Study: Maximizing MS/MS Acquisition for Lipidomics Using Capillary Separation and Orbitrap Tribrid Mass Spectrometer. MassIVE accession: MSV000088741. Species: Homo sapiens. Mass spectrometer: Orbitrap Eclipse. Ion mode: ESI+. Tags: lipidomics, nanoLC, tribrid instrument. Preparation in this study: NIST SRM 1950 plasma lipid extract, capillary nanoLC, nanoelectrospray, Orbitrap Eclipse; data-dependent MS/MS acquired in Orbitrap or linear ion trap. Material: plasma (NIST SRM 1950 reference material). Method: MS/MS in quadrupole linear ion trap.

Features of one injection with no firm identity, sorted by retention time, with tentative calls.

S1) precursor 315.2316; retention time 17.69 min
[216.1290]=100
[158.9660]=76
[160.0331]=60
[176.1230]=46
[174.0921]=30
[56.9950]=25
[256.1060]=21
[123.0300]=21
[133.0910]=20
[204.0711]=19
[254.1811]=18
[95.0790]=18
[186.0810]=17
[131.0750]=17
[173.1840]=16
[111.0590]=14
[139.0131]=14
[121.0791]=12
The ion is C21H31O2+. Another ion of the same compound would help confirm this. Much of the strong signal is not assigned to this ion.

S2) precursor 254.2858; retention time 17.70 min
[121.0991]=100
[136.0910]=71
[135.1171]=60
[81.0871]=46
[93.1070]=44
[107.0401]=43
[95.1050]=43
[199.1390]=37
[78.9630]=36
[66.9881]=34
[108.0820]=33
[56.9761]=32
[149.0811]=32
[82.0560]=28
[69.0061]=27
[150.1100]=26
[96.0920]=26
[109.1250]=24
No confident formula. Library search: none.

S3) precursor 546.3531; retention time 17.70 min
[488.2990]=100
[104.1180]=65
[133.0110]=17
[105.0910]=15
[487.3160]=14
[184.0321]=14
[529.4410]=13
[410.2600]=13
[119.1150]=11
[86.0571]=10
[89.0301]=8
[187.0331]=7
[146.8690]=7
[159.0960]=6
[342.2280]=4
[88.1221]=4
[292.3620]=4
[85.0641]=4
The ion is C26H54NNaO7P+. A better scan would help confirm this. Much of the strong signal is not assigned to this ion.

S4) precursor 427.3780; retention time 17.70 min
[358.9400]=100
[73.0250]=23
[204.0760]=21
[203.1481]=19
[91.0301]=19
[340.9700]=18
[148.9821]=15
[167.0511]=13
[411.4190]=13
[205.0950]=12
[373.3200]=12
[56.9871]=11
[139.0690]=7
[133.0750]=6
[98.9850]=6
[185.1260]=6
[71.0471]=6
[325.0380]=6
Ion formula probably C26H51O4+. A better scan would help confirm this. Much of the strong signal is not assigned to this ion.

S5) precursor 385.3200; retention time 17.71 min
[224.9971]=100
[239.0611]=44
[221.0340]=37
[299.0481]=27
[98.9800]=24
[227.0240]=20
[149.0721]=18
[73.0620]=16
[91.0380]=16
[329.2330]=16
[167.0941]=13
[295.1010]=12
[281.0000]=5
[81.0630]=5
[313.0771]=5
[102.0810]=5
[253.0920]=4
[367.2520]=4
Likely siloxane background ion. A better scan would help confirm this.

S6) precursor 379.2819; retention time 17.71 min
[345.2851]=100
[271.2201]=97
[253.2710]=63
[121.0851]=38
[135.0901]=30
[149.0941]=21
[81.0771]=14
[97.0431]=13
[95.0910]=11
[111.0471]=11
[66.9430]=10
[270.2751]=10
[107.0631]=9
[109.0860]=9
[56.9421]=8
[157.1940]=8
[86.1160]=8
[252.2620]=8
Ion formula probably C21H40NaO4+. Another ion of the same compound would help confirm this. Much of the strong signal is not assigned to this ion.

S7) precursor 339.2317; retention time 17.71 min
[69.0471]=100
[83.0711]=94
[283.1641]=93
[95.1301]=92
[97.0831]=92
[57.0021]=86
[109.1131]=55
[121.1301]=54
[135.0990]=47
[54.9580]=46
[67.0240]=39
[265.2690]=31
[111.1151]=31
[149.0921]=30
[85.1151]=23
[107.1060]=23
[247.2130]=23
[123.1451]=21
No confident formula. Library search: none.

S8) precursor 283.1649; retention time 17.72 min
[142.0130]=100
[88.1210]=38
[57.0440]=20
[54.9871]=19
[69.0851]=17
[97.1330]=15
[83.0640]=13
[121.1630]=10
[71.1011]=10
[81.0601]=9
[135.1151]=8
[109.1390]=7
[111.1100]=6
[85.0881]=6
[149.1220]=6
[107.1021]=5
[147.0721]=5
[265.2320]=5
No confident formula. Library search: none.

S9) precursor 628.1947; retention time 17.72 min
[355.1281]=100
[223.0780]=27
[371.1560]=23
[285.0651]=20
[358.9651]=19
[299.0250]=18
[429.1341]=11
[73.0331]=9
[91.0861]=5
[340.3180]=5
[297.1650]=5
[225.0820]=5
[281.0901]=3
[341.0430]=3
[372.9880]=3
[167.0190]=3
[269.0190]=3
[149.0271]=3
Likely siloxane background ion. A better scan would help confirm this.

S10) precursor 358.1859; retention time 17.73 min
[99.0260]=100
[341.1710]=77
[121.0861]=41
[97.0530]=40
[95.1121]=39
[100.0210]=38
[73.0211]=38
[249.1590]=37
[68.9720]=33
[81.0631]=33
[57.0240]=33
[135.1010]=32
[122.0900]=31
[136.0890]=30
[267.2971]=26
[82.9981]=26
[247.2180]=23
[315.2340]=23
Ion formula probably C17H28NO7+. A better scan would help confirm this. Much of the strong signal is not assigned to this ion.

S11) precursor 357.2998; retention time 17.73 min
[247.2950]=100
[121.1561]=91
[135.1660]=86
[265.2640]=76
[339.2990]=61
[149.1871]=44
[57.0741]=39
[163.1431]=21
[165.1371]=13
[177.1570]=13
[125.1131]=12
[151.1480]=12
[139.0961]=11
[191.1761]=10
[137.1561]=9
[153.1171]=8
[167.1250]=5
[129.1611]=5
The ion is C21H41O4+. A better scan would help confirm this. Much of the strong signal is not assigned to this ion.

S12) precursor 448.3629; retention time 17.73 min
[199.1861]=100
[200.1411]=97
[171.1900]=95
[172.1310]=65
Ion formula probably C24H50NO6+. Another ion of the same compound would help confirm this. Much of the strong signal is not assigned to this ion.

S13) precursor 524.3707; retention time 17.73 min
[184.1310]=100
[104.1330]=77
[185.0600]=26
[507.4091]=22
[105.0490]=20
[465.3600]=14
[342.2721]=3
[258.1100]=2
Ion formula probably C26H55NO7P+. A better scan would help confirm this. Much of the strong signal is not assigned to this ion.

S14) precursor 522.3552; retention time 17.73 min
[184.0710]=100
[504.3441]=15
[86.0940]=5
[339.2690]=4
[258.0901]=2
Losses from the precursor: H2O to 504.3441. The ion is C26H53NO7P+. A better scan would help confirm this.

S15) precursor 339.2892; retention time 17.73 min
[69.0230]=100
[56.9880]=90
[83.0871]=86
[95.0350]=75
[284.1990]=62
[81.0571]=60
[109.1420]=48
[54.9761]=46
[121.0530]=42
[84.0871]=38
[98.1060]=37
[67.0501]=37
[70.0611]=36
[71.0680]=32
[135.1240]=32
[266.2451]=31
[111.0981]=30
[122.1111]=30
The ion is C21H39O3+. A better scan would help confirm this. Much of the strong signal is not assigned to this ion.
